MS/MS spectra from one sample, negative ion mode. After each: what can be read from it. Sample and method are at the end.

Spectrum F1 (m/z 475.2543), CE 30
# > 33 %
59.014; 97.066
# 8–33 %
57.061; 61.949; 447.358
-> Ion formula C23H39O10-; adduct and structure open. A better scan would help confirm this. The spectrum may be mixed. It comes off at 9.6 min.
Peak formulas, by exact mass: 59.014: C2H3O2-; 97.066: C6H9O-

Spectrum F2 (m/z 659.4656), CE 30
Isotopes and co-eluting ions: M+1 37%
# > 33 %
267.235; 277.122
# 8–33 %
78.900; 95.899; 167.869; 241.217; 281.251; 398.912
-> Tentative composition C36H68O8P-. A better scan would help confirm this. It comes off at 9.5 min.

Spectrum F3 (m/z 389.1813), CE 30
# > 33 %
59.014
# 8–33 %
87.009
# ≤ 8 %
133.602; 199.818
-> Ion formula C18H29O9-; adduct and structure open. The spectrum may be mixed. It comes off at 9.5 min.
Peak formulas, by exact mass: 59.014: C2H3O2-; 87.009: C3H3O3-

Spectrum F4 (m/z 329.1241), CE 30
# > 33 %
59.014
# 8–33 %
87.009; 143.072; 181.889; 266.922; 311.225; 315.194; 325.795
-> Ion formula C15H21O8-; adduct and structure open. A better scan would help confirm this. The spectrum may be mixed. It comes off at 9.6 min.
Peak formulas, by exact mass: 59.014: C2H3O2-; 87.009: C3H3O3-; 143.072: C7H11O3-

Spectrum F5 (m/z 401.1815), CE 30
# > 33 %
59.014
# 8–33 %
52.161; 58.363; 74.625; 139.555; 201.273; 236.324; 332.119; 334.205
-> Tentative composition C19H29O9-. A better scan would help confirm this. Some main peaks are unassigned, so the spectrum may be mixed. The spectrum may be mixed. It comes off at 9.6 min.

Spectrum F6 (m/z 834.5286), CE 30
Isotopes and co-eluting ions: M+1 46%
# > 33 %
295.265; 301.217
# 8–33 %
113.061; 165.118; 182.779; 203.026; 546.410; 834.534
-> Tentative composition C46H77NO10P-. A better scan would help confirm this. It comes off at 9.5 min.
Peak formulas, by exact mass: 113.061: C6H9O2-; 301.217: C20H29O2-; 834.534: C46H77NO10P- (precursor)

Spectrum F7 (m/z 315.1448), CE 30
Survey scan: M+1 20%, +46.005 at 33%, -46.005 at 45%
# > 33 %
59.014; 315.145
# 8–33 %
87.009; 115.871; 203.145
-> Ion formula C15H23O7-; adduct and structure open. A better scan would help confirm this. It comes off at 9.6 min.
Peak formulas, by exact mass: 59.014: C2H3O2-; 87.009: C3H3O3-; 315.145: C15H23O7- (precursor)

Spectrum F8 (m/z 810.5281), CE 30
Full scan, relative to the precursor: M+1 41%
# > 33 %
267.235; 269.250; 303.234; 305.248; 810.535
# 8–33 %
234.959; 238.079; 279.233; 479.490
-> C44H77NO10P-; most likely C44H78NO10P as [M-H]-. No structure assigned. A better scan would help confirm this. It comes off at 9.6 min.
Peak formulas, by exact mass: 279.233: C18H31O2-; 303.234: C20H31O2-; 305.248: C20H33O2-; 810.535: C44H77NO10P- (precursor)

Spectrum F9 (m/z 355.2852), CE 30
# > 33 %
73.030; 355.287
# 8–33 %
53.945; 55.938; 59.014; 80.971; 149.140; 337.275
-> Ion formula C21H39O4-; adduct and structure open. The spectrum may be mixed. It comes off at 9.6 min.

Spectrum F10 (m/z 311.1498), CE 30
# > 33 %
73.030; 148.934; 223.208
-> Tentative composition C16H23O6-. The spectrum may be mixed. It comes off at 9.6 min.

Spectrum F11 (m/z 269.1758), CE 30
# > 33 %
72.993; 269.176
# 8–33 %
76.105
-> Tentative composition C15H25O4-. A better scan would help confirm this. The spectrum may be mixed. It comes off at 9.6 min.
Peak formulas, by exact mass: 72.993: C2HO3-; 269.176: C15H25O4- (precursor)

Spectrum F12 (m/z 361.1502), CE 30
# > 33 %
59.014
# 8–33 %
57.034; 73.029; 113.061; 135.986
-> Tentative composition C16H25O9-. The spectrum may be mixed. It comes off at 9.6 min.
Peak formulas, by exact mass: 57.034: C3H5O-; 59.014: C2H3O2-; 73.029: C3H5O2-; 113.061: C6H9O2-

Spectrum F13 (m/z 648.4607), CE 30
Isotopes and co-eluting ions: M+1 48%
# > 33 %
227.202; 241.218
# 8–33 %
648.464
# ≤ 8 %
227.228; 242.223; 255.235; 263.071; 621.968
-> Tentative composition C34H67NO8P-. It comes off at 9.6 min.
Peak formulas, by exact mass: 227.202: C14H27O2-; 241.218: C15H29O2-; 648.464: C34H67NO8P- (precursor)

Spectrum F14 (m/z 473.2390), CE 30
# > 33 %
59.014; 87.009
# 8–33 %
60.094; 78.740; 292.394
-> Tentative composition C23H37O10-. A better scan would help confirm this. The spectrum may be mixed. It comes off at 9.5 min.
Peak formulas, by exact mass: 59.014: C2H3O2-; 87.009: C3H3O3-

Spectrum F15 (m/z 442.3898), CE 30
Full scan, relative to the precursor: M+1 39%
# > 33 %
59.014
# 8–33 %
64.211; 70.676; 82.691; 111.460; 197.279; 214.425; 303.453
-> Tentative composition C26H52NO4-. A better scan would help confirm this. Some main peaks are unassigned, so the spectrum may be mixed. It comes off at 9.6 min.

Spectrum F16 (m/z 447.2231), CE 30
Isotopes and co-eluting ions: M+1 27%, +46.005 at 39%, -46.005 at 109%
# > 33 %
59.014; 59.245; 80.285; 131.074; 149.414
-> Ion formula C21H35O10-; adduct and structure open. A better scan would help confirm this. Some main peaks are unassigned, so the spectrum may be mixed. It comes off at 9.6 min.

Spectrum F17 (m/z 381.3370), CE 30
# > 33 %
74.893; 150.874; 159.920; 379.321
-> Tentative composition C24H45O3-. The spectrum may be mixed. It comes off at 9.6 min.

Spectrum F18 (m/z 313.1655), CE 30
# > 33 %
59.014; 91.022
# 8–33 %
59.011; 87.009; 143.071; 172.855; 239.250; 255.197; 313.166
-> Tentative composition C16H25O6-. A better scan would help confirm this. The spectrum may be mixed. It comes off at 9.6 min.
Peak formulas, by exact mass: 59.014: C2H3O2-; 87.009: C3H3O3-; 143.071: C7H11O3-; 313.166: C16H25O6- (precursor)

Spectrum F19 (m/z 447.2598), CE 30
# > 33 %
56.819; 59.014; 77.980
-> Ion formula C22H39O9-; adduct and structure open. This ion alone may not settle the call. The spectrum may be mixed. It comes off at 9.5 min.
Peak formulas, by exact mass: 59.014: C2H3O2-

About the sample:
Organism or sample type: Caenorhabditis elegans
MS platform: Thermo Orbitrap ID-X Tribrid
Medium: NGM plates with OP50, 51 mM NaCl
Method: negative mode lipidomics, C18
Time: day 1 adult
Material: whole worms (day 1 adults)
Genotype: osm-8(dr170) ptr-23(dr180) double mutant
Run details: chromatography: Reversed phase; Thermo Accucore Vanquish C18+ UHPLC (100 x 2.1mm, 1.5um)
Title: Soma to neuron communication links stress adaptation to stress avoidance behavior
